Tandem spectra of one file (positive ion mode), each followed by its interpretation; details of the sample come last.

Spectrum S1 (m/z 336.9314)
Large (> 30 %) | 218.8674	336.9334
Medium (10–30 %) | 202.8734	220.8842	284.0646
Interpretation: Reads as inorganic or metal-containing ion. This scan alone may not settle the call. Retention time: 1.5 min. Collision energy 32.

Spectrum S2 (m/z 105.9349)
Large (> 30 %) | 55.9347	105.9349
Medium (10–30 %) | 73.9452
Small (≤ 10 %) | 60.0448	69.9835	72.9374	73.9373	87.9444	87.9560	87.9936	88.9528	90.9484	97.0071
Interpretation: Reads as inorganic or metal-containing ion. Retention time: 1.5 min. Collision energy 32.

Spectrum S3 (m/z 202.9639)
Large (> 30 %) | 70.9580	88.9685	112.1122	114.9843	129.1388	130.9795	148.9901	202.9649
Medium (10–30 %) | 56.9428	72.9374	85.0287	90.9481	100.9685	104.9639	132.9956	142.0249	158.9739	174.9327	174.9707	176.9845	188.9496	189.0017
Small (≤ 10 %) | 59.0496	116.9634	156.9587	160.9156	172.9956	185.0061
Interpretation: Reads as inorganic or metal-containing ion. The spectrum may be mixed. Retention time: 1.5 min. Collision energy 32.

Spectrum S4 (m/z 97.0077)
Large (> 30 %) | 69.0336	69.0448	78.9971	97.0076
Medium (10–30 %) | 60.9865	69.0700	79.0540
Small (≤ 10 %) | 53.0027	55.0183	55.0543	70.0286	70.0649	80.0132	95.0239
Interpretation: Losses from the precursor: H2O to 78.9971, 2 H2O to 60.9865. The spectrum may be mixed. Retention time: 1.5 min. Collision energy 32.

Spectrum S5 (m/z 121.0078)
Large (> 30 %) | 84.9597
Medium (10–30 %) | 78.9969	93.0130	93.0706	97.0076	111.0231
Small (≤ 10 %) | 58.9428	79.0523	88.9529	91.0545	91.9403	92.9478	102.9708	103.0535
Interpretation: Reads as calcium adduct ion (CaC4H5N2+). This scan alone may not settle the call. The spectrum may be mixed. Retention time: 1.6 min. Collision energy 32.

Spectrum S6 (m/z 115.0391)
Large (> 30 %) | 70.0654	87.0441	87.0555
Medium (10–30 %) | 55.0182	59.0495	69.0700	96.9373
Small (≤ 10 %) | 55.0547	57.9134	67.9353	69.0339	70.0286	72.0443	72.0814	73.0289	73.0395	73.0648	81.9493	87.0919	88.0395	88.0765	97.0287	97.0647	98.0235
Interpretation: Losses from the precursor: CO to 87.0441. Fragments with one fitting formula: 97.0287 C5H5O2+, 87.0441 C4H7O2+, 69.0339 C4H5O+, 59.0495 C3H7O+, 55.0182 C3H3O+. The spectrum may be mixed. Retention time: 1.6 min. Collision energy 32.

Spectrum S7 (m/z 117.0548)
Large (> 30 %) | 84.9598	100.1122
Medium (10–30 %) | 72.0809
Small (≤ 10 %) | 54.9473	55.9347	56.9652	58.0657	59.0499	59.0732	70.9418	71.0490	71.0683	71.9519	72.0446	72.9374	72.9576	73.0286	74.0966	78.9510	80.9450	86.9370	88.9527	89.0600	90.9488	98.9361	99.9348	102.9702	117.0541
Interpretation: Ion formula probably C5H9O3+. Another ion of the same compound would help confirm this. Much of the strong signal is not assigned to this ion. The spectrum may be mixed. Retention time: 1.6 min. Collision energy 32.

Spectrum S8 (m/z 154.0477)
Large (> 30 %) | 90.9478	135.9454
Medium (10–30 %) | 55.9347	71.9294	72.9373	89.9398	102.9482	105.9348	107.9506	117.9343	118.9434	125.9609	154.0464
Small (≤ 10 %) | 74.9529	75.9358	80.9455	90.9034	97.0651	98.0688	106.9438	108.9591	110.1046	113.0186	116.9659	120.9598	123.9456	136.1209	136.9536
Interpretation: Reads as inorganic or metal-containing ion. Retention time: 1.5 min. Collision energy 32.

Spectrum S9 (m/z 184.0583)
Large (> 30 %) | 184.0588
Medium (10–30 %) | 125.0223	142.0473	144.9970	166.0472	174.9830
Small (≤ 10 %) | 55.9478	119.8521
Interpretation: Composition C6H11NNaO4+; not identified further. Another ion of the same compound would help confirm this. Retention time: 1.5 min. Collision energy 32.

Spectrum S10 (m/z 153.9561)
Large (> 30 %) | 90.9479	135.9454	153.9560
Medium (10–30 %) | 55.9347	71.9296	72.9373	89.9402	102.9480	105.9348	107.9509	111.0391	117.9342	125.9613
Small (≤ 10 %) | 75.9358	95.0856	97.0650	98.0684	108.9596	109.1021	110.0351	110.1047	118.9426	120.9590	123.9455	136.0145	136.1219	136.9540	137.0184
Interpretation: Reads as inorganic or metal-containing ion. The spectrum may be mixed. Retention time: 1.5 min. Collision energy 32.

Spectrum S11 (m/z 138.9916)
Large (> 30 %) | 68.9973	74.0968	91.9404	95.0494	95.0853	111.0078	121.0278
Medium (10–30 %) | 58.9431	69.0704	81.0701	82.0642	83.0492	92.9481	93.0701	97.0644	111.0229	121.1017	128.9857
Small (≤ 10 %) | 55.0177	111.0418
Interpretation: Not annotated. The spectrum may be mixed. Retention time: 1.5 min. Collision energy 32.

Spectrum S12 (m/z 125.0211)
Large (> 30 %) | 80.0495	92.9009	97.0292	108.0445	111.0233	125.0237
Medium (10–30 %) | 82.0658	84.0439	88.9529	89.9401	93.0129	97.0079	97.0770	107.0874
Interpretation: No annotation. The spectrum may be mixed. Retention time: 1.6 min. Collision energy 32.

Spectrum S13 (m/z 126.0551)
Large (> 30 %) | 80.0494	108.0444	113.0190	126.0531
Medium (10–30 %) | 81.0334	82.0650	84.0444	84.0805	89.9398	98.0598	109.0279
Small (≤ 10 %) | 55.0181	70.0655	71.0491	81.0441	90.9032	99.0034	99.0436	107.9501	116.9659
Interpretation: Losses from the precursor: H2O to 108.0444, CH2O2 to 80.0494. Fragments with one fitting formula: 108.0444 C6H6NO+, 98.0598 C5H8NO+, 84.0444 C4H6NO+, 82.0650 C5H8N+, 81.0334 C5H5O+, 80.0494 C5H6N+, 71.0491 C4H7O+, 70.0655 C4H8N+, 55.0181 C3H3O+. The spectrum may be mixed. Retention time: 1.5 min. Collision energy 32.

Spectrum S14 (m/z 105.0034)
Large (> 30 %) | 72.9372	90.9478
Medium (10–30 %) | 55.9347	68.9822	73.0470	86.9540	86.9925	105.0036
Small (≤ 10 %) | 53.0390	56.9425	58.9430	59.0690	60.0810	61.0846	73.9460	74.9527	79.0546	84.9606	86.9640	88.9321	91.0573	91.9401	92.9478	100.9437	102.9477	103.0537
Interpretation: Reads as inorganic or metal-containing ion. The spectrum may be mixed. Retention time: 1.5 min. Collision energy 32.

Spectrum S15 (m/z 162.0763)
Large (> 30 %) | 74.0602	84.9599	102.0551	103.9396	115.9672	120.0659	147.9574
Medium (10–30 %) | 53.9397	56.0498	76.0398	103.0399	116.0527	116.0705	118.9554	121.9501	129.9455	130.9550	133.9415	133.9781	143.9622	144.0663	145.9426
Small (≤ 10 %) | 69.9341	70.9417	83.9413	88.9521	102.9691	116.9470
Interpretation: Ion C6H12NO4+, likely [M+H]+ of C6H11NO4; structure open. The spectrum may be mixed. Retention time: 1.5 min. Collision energy 32.

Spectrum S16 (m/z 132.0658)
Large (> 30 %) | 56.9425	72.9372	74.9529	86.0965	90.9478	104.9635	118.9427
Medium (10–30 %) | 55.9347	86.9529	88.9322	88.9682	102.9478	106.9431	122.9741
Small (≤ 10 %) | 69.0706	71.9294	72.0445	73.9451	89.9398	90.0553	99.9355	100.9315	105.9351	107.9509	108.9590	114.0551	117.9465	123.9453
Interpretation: Reads as inorganic or metal-containing ion. The spectrum may be mixed. Retention time: 1.5 min. Collision energy 32.

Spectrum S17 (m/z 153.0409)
Large (> 30 %) | 153.0409 [precursor]
Medium (10–30 %) | 110.0350 [C4H4N3O+ (loss of HNCO)]	136.0144
Small (≤ 10 %) | 55.9346	59.0494	69.0336	69.0699	78.9971	84.9598	88.9531	91.9405	92.9480	93.0696	95.0855	97.0649	104.9482	106.9638	106.9918	107.0860	107.9507	109.1014	111.0229	111.0804	117.9351	125.0027	128.0457	135.1171	135.9455
Interpretation: Ion formula probably C5H5N4O2+. The spectrum may be mixed. Retention time: 1.5 min. Collision energy 32.
Structure candidates for C5H4N4O2 [M+H]+, most likely first: Oxypurinol, O=c1nc2[nH][nH]cc-2c(=O)[nH]1: 0.36 | something else: 0.64

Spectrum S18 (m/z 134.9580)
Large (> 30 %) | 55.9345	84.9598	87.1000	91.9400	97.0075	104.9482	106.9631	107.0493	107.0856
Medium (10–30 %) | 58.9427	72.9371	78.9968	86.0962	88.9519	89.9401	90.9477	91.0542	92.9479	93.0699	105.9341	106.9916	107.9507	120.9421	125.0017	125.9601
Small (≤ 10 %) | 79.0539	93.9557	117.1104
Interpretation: Reads as inorganic or metal-containing ion. The spectrum may be mixed. Retention time: 1.6 min. Collision energy 32.

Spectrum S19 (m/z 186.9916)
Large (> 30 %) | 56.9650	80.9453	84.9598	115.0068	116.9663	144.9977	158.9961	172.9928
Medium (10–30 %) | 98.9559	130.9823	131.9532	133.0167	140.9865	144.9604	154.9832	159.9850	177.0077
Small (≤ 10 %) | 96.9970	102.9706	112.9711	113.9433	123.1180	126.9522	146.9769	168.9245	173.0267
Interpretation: Reads as inorganic or metal-containing ion. The spectrum may be mixed. Retention time: 1.5 min. Collision energy 32.

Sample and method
Sample origin: Homo sapiens
MS platform: Thermo Q Exactive HF-X Orbitrap
Material: NIST SRM 1950 blood plasma
Run type: standard
This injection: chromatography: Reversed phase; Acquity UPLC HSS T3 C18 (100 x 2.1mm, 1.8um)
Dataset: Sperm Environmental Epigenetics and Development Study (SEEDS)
